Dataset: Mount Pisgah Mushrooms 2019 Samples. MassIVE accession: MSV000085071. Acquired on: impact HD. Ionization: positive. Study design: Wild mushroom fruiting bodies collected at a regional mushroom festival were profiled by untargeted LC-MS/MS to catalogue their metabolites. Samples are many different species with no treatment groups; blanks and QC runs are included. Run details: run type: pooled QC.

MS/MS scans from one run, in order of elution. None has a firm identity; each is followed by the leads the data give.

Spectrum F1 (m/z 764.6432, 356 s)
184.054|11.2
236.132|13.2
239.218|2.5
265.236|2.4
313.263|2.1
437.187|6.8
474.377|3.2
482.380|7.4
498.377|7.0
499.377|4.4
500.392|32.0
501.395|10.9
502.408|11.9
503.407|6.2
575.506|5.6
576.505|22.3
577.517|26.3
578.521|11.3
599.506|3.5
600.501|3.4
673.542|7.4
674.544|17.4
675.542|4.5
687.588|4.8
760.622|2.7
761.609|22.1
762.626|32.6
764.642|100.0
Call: Unknown.

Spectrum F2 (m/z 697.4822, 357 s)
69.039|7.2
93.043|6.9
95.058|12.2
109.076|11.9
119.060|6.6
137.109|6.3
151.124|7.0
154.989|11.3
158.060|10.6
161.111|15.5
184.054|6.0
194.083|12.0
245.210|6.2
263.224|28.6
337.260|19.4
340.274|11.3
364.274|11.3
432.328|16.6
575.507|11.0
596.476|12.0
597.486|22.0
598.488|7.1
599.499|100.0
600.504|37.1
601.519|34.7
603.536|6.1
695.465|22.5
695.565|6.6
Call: Composition C39H70O8P+; not identified further.

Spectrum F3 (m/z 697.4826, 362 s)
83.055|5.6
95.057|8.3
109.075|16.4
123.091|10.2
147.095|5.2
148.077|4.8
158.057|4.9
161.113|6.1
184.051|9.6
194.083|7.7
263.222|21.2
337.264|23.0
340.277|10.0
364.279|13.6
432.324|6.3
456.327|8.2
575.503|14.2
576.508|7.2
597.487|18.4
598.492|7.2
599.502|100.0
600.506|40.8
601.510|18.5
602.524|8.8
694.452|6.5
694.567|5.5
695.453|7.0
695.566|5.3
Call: C39H70O8P+; most likely C39H69O8P as [M+H]+. No structure assigned. Class: Glycerophospholipids. Confidence 0.90.
Peaks:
  599.502: C39H67O4+ (loss of H3PO4)
  597.487: C39H65O4+ (loss of H5O4P)
  575.503: C37H67O4+
  263.222: C14H31O4+

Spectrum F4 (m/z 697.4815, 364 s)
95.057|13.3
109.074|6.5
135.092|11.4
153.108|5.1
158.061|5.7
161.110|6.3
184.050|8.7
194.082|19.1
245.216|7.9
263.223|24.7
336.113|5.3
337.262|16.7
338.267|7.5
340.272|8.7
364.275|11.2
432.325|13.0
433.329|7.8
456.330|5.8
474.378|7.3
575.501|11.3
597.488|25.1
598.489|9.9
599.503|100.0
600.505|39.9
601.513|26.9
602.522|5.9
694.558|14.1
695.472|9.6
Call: C39H70O8P+; most likely C39H69O8P as [M+H]+. No structure assigned. Class: Glycerophospholipids. Confidence 0.89.
Peaks:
  599.503: C39H67O4+ (loss of H3PO4)
  597.488: C39H65O4+ (loss of H5O4P)
  575.501: C37H67O4+
  433.329: C27H45O4+
  432.325: C27H44O4+•
  263.223: C14H31O4+

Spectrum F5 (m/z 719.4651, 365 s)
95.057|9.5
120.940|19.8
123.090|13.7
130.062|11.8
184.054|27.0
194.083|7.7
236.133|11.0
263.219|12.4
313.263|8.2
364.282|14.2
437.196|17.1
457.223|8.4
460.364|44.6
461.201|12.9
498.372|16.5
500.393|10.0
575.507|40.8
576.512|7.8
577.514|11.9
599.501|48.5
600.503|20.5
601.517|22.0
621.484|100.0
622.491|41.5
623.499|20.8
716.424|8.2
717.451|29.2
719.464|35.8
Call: Best ion formula, uncertain: C39H69NaO8P+. Confidence 0.51.
Peaks:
  719.464: C39H69NaO8P+ precursor
  623.499: C39H68NaO4+ (loss of HO4P)
  621.484: C39H66NaO4+ (loss of H3PO4)
  599.501: C37H68NaO4+
  575.507: C37H67O4+
  498.372: C32H50O4+•

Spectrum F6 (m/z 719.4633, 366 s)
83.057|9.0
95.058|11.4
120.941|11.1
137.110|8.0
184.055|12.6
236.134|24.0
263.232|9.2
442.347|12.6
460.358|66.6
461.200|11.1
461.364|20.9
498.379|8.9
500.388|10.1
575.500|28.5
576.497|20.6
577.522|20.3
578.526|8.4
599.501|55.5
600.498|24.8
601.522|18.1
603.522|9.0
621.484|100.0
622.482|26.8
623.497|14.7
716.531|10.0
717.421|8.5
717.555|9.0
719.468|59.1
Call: Losses from the precursor: H3PO4 to 621.484.

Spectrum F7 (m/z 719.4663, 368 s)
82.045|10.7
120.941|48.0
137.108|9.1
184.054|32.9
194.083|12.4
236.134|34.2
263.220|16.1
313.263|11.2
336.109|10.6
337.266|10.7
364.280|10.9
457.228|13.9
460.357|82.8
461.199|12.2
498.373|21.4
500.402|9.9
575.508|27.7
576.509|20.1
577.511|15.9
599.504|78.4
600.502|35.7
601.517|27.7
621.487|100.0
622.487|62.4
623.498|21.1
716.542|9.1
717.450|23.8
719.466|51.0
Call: Likely the lipid PA 36:4 (C39H69O8P, [M+Na]+).

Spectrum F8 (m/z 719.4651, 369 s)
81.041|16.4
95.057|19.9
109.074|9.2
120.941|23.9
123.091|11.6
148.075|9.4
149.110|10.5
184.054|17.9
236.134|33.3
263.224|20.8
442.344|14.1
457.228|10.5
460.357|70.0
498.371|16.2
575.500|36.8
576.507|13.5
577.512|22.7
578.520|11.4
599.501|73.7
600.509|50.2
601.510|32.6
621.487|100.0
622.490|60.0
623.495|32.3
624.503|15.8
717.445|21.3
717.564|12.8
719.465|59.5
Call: Likely the lipid PA 36:4 (C39H69O8P, [M+Na]+). Confidence 0.76.
Peaks:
  719.465: C39H69NaO8P+ precursor
  622.490: C39H67NaO4+•
  621.487: C39H66NaO4+ (loss of H3PO4)
  599.501: C37H68NaO4+
  498.371: C32H50O4+•
  460.357: C29H48O4+•
